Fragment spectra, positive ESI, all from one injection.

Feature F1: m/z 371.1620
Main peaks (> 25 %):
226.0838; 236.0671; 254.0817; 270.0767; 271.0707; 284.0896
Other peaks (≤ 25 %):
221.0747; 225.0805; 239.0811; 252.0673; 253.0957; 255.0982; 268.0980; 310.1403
Tentatively Dehydronitrosonisoldipine, COC(=O)c1c(C)nc(C)c(C(=O)OCC(C)C)c1-c1ccccc1N=O (C20H22N2O5, [M+H]+). (p = 0.52). tR 5.5 min.
Peak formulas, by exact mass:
  310.1403: C19H20NO3+ (CH3NO2 lost)
  284.0896: C16H14NO4+ (C4H9NO lost)
  271.0707: C14H11N2O4+
  270.0767: C15H12NO4+
  268.0980: C16H14NO3+
  254.0817: C15H12NO3+
  253.0957: C15H13N2O2+
  239.0811: C14H11N2O2+
  226.0838: C14H12NO2+
Structure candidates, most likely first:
  Dehydronitrosonisoldipine, COC(=O)c1c(C)nc(C)c(C(=O)OCC(C)C)c1-c1ccccc1N=O as [M+H]+, p=0.52
  Nisoldipine, COC(=O)C1=C(C)NC(C)=C(C(=O)OCC(C)C)C1c1ccccc1[N+](=O)[O-] as [M+H-H2O]+, p=0.15
  Cc1nc(C)c(C(=O)OC(C)C(C)C)c(-c2ccccc2N=O)c1C(=O)O as [M+H]+, p=0.07
  something else, p=0.26

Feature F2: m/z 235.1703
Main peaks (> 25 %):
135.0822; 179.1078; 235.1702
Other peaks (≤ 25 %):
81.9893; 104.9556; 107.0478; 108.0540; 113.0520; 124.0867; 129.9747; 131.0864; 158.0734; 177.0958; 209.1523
Tentative composition C15H23O2+. Some main peaks are unassigned, so the spectrum may be mixed. tR 5.8 min.

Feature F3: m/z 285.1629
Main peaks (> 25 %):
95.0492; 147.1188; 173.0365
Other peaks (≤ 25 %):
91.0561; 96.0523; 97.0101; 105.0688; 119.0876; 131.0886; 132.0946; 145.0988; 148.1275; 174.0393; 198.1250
Tentative composition C15H26O3P+. This scan alone may not settle the call. tR 5.8 min.

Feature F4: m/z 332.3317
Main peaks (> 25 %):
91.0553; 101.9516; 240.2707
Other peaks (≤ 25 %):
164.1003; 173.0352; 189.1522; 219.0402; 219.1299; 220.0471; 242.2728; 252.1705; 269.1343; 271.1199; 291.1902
[M]+ of C23H42N: Benzyl-dimethyl-tetradecylammonium, CCCCCCCCCCCCCC[N+](C)(C)Cc1ccccc1, or an isomer much like it. Some main peaks are unassigned, so the spectrum may be mixed. tR 5.9 min.

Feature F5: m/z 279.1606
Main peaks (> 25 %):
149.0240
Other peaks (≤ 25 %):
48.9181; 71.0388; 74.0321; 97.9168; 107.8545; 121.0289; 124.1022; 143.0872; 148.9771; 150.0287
Tentative composition C16H23O4+. This scan alone may not settle the call. (p = 0.57). tR 6.1 min.
Peak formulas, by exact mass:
  149.0240: C8H5O3+
  121.0289: C7H5O2+
Structure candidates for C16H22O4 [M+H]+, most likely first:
  Dibutyl phthalate, CCCCOC(=O)c1ccccc1C(=O)OCCCC, p=0.14
  Octyl hydrogen phthalate, CCCCCCCCOC(=O)c1ccccc1C(=O)O, p=0.06
  something else, p=0.80

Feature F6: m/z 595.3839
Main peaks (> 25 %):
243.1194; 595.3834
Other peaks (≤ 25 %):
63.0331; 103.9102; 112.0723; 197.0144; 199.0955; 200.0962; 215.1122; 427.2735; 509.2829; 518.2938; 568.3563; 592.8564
Tentative composition C33H55O9+. This scan alone may not settle the call. tR 6.2 min.

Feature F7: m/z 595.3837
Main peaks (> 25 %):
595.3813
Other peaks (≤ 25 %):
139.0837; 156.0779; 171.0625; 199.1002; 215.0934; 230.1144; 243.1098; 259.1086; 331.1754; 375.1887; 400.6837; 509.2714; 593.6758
Tentative composition C33H55O9+. This scan alone may not settle the call. tR 6.2 min.

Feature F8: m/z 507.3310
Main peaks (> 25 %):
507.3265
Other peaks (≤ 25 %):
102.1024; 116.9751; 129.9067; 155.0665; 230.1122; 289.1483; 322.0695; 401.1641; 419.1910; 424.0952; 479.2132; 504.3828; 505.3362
Tentative composition C29H47O7+. This scan alone may not settle the call. tR 6.2 min.

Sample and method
Instrument: maXis
This injection: dose: 10 µM; extract: methanol; run type: standard
Study: NIH Pharmacologically Active Library
